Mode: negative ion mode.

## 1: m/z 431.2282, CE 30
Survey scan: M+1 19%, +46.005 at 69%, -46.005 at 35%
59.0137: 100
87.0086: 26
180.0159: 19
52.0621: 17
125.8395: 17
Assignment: Best ion formula, uncertain: C21H35O9-. Confidence 0.64. Eluted at 5.0 min.
Peaks: 59.0137 C2H3O2-; 87.0086 C3H3O3-

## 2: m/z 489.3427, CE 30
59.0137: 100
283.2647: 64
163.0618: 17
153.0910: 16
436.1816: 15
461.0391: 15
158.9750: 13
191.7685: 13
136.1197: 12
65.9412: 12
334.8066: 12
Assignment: Best ion formula, uncertain: C26H49O8-. This ion alone may not settle the call. Confidence 0.85. The spectrum may be mixed. Eluted at 5.0 min.
Peaks: 59.0137 C2H3O2-; 163.0618 C6H11O5-; 283.2647 C18H35O2-

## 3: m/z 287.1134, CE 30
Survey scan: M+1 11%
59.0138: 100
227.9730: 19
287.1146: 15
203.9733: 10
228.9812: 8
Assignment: Best ion formula, uncertain: C13H19O7-. Confidence 0.56. Eluted at 5.0 min.
Peaks: 59.0138 C2H3O2-; 287.1146 precursor

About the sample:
Acquired on: Thermo Orbitrap ID-X Tribrid
Method: negative mode lipidomics, C18
Run type: pooled QC
This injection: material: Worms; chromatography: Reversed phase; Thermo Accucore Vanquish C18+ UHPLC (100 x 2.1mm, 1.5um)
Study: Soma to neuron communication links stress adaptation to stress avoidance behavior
